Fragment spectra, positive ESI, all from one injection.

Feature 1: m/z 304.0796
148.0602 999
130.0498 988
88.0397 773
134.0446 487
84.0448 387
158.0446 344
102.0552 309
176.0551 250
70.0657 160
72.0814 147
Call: Low-mass fragments fit 158.0446 C6H8NO4+, 130.0498 C5H8NO3+, 102.0552 C4H8NO2+, 88.0397 C3H6NO2+, 84.0448 C4H6NO+. RT 0.3 min.

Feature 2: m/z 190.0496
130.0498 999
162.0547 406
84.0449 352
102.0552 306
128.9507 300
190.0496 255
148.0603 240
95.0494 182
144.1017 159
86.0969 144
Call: C10H8NO3+; most likely C10H7NO3 as [M+H]+. No structure assigned. RT 0.4 min.

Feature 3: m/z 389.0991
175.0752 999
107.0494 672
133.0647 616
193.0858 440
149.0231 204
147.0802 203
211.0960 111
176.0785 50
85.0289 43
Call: Low-mass fragments fit 149.0231 C8H5O3+, 147.0802 C10H11O+, 107.0494 C7H7O+. Tentative formulas, best first: C21H18NaO6+, score 0.21; C17H22ClO8+, score 0.13. RT 2.2 min.

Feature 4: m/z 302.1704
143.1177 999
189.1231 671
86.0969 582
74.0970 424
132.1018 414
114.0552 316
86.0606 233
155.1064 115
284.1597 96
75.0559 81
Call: Tentative formulas, best first: C13H24N3O5+, score 0.89. The first would be C13H23N3O5 as [M+H]+. Under C13H24N3O5+: peaks explained: 189.1231 C8H17N2O3+, 155.1064 C9H15O2+, 143.1177 C7H15N2O+, 132.1018 C6H14NO2+, 114.0552 C5H8NO2+, 86.0969 C5H12N+, 86.0606 C4H8NO+, 75.0559 C2H7N2O+, 74.0970 C4H12N+. RT 2.3 min.

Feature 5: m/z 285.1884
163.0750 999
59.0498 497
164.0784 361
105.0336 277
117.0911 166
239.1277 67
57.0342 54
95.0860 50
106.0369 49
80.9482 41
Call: Ion formula probably C15H26NO4+. The selected precursor is its M+1 isotope peak. RT 3.9 min.

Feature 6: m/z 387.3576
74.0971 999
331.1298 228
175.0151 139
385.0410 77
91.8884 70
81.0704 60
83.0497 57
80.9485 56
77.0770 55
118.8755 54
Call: Low-mass fragments fit 83.0497 C5H7O+, 81.0704 C6H9+. RT 4.7 min.

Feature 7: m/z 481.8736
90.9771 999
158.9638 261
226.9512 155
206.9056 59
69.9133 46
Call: Reads as inorganic or metal-containing ion. RT 8.3 min.

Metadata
Source: Homo sapiens
Acquired on: Q Exactive
Study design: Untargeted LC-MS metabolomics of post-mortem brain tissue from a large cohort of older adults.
Material: brain tissue
Title: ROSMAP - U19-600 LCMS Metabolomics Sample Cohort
Keywords: brain
MassIVE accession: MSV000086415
